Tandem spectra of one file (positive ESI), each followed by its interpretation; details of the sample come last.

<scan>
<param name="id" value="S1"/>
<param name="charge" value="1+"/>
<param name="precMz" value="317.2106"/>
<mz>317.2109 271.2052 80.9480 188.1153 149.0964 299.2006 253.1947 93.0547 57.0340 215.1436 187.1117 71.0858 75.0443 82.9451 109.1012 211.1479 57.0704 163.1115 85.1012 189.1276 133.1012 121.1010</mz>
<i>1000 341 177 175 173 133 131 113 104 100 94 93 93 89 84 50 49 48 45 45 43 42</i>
<label>"precursor" "C19H27O+ (loss of CH2O2)" "" "" "C10H13O+ (loss of C10H16O2)" "C20H27O2+ (loss of H2O)" "C19H25+ (loss of CH2O2 + H2O)" "C3H9O3+" "C3H5O+" "C15H19O+ (loss of C5H10O2)" "C13H15O+ (loss of C7H14O2)" "C5H11+" "C3H7O2+" "" "C8H13+" "C16H19+ (loss of C4H10O3)" "C4H9+" "C11H15O+ (loss of C9H14O2)" "C6H13+" "C13H17O+ (loss of C7H12O2)" "C10H13+ (loss of C10H16O3)" "C9H13+ (loss of C11H16O3)"</label>
</scan>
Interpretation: Ion C20H29O3+, likely [M+H]+ of C20H28O3; structure open. Estimated probability 0.84. It comes off at 333 s.
Possible structures (probability): 8% 7-oxo-13-epi-pimara-8,15-dien-18-oic acid, C=CC1(C)CCC2=C(C1)C(=O)CC1C(C)(C(=O)O)CCCC21C as [M+H]+; 5% C=C1C(=O)C23CCC1CC2C1(C)CCCC(C)(C(=O)O)C1CC3 as [M+H]+; 5% C=CC1(C)CC2CCC3C(C)(C(=O)O)CCCC3(C)C2=CC1=O as [M+H]+; 5% C=C1C(=O)C23CCC4C(C)(C(=O)O)CCCC4(C)C2CCC1C3 as [M+H]+; 3% CC(C)C1(O)C=C2C(=O)CC3C(C)(C(=O)O)CCCC3(C)C2CC1 as [M+H-H2O]+; 74% not listed

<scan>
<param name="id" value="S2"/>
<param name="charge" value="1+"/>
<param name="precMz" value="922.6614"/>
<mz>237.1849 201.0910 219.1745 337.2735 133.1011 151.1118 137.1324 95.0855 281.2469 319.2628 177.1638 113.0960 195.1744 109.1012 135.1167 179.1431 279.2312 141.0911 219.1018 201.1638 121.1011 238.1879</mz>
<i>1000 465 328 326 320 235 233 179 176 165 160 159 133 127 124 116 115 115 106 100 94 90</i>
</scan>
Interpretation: Low-mass fragments fit 137.1324 C10H17+, 135.1167 C10H15+, 133.1011 C10H13+, 121.1011 C9H13+, 109.1012 C8H13+, 95.0855 C7H11+. Formula: undetermined. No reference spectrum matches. It comes off at 341 s.

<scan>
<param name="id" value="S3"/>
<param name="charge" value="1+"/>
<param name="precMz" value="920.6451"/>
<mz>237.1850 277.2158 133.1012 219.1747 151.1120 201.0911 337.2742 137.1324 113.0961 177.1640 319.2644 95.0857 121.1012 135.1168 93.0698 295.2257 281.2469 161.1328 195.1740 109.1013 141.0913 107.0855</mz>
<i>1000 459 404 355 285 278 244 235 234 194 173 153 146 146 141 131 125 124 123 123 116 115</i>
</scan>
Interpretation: Low-mass fragments fit 161.1328 C12H17+, 151.1120 C10H15O+, 141.0913 C8H13O2+, 137.1324 C10H17+, 135.1168 C10H15+, 133.1012 C10H13+, 121.1012 C9H13+, 109.1013 C8H13+, 107.0855 C8H11+, 95.0857 C7H11+, 93.0698 C7H9+. Formula: undetermined. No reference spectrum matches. It comes off at 350 s.

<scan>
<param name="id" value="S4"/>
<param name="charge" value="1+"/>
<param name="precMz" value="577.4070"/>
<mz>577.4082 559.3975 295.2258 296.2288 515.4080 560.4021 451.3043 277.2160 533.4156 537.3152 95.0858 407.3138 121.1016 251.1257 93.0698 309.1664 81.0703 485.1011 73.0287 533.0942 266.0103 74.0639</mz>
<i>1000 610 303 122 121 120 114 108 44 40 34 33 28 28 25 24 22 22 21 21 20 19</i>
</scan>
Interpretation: Neutral losses: H2O to 559.3975. Candidate ion formulas, none certain: C32H58NaO7+ (81% of fragment height). Top candidate: [M+Na]+ of C32H58O7. Assuming C32H58NaO7+: fragments: 559.3975 C32H56NaO6+, 533.4156 C31H58NaO5+, 515.4080 C31H56NaO4+, 277.2160 C18H29O2+, 251.1257 C12H20NaO4+, 121.1016 C9H13+, 95.0858 C7H11+, 93.0698 C7H9+. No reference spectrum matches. It comes off at 358 s.

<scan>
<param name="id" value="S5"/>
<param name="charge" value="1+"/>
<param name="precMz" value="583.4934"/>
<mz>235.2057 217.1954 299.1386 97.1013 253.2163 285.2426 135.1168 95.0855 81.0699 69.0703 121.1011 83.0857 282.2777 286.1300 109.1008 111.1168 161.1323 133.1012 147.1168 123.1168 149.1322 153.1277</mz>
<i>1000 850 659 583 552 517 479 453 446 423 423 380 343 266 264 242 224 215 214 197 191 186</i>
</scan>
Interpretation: Low-mass fragments fit 161.1323 C12H17+, 153.1277 C10H17O+, 149.1322 C11H17+, 147.1168 C11H15+, 135.1168 C10H15+, 133.1012 C10H13+, 123.1168 C9H15+, 121.1011 C9H13+, 111.1168 C8H15+, 109.1008 C8H13+, 97.1013 C7H13+, 95.0855 C7H11+, 83.0857 C6H11+, 81.0699 C6H9+, 69.0703 C5H9+. Formula: undetermined. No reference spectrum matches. It comes off at 359 s.

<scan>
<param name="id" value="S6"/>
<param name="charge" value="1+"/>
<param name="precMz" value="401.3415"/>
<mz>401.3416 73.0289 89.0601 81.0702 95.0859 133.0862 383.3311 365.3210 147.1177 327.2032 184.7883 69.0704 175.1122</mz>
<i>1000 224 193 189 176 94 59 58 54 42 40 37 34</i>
<label>"precursor" "C3H5O2+" "" "C6H9+" "C7H11+" "" "C27H43O+ (loss of H2O)" "C27H41+ (loss of 2 H2O)" "C11H15+" "" "" "C5H9+" "C12H15O+"</label>
</scan>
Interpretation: [M+H]+ of C27H44O2; a weak lead is 7-Oxocholesterol, CC(C)CCCC(C)C1CCC2C3C(=O)C=C4CC(O)CCC4(C)C3CCC12C or something close to it. Estimated probability 0.61. It comes off at 360 s.

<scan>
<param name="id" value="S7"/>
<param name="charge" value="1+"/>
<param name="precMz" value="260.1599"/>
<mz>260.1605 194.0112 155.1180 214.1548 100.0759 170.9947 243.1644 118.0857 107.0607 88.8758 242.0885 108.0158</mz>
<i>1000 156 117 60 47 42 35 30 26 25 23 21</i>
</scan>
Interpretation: Neutral losses: CH2O2 to 214.1548. Low-mass fragments fit 155.1180 C8H15N2O+, 118.0857 C5H12NO2+, 100.0759 C5H10NO+. Formula: undetermined. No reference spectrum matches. It comes off at 383 s.

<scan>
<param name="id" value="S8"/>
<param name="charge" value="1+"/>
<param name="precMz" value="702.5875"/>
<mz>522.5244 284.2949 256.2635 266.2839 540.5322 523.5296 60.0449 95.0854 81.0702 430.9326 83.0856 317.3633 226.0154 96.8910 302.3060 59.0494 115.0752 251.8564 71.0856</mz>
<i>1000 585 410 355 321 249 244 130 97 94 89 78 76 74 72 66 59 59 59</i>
<label>"C34H68NO2+ (loss of C6H12O6)" "C18H38NO+" "C16H34NO+" "C18H36N+" "C34H70NO3+ (loss of C6H10O5)" "" "C2H6NO+" "C7H11+" "C6H9+" "" "C6H11+" "" "" "" "C18H40NO2+" "C3H7O+" "C6H11O2+" "" "C5H11+"</label>
</scan>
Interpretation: Ion C40H80NO8+, likely [M+H]+ of C40H79NO8; structure open. Estimated probability 0.90. It comes off at 405 s.

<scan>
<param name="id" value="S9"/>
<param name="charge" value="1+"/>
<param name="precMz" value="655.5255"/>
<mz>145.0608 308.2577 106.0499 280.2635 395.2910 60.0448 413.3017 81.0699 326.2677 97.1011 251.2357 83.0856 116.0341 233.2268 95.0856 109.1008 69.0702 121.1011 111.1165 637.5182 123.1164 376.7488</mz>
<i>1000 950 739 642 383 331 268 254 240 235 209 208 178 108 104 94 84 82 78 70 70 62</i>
<label>"C5H9N2O3+" "C19H34NO2+" "C3H8NO3+" "C18H34NO+" "C22H39N2O4+" "C2H6NO+" "C22H41N2O5+" "C6H9+" "C19H36NO3+" "C7H13+" "C17H31O+" "C6H11+" "C4H6NO3+" "C17H29+" "C7H11+" "C8H13+" "C5H9+" "C9H13+" "C8H15+" "C37H69N2O6+ (loss of H2O)" "C9H15+" ""</label>
</scan>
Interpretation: Ion C37H71N2O7+, likely [M+H]+ of C37H70N2O7; structure open. Estimated probability 0.99. It comes off at 406 s.
Possible structures for C37H70N2O7 [M+H]+ (probability): 30% CC(C)CCCCCCCCCCCC(=O)OC(CCCCCCCCCCCC(C)C)CC(=O)NCC(=O)NC(CO)C(=O)O; 3% NAGlySer 15:0/17:0, CCCCCCCCCCCCCCC(=O)OC(CCCCCCCC)CCCCCCCC(=O)NCC(=O)NC(CO)C(=O)O; 67% not listed

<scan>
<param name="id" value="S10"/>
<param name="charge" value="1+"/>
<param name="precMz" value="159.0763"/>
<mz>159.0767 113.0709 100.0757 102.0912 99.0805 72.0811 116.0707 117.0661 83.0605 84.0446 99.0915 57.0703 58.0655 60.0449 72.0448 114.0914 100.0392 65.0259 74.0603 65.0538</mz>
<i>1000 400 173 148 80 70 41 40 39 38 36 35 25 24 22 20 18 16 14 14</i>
<label>"precursor" "C5H9N2O+ (loss of CH2O2)" "C5H10NO+ (loss of CHNO2)" "" "" "C4H10N+ (loss of C2HNO3)" "C5H10NO2+ (loss of HNCO)" "C4H9N2O2+ (loss of C2H2O)" "C4H7N2+ (loss of C2H4O3)" "C4H6NO+ (loss of C2H5NO2)" "" "C4H9+ (loss of C2H2N2O3)" "C3H8N+ (loss of C3H3NO3)" "C2H6NO+ (loss of C4H5NO2)" "C3H6NO+ (loss of C3H5NO2)" "" "C4H6NO2+ (loss of C2H5NO)" "" "" ""</label>
</scan>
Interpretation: [M+H]+ of C6H10N2O3; a weak lead is 5-hydroxyectoine, CC1=NC(C(=O)O)C(O)CN1 or something close to it. Estimated probability 0.61. It comes off at 408 s.
Possible structures for C6H10N2O3 [M+H]+ (probability): 37% 5-hydroxyectoine, CC1=NC(C(=O)O)C(O)CN1; 4% CC(=N)C(=O)NC(C)C(=O)O (in silico); 59% not listed

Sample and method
Source given for the study: environmental samples
Acquired on: Q Exactive
Preparation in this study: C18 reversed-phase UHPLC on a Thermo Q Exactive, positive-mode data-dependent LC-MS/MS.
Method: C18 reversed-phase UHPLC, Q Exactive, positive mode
Title: EMP 500 Metabolomics
Tags: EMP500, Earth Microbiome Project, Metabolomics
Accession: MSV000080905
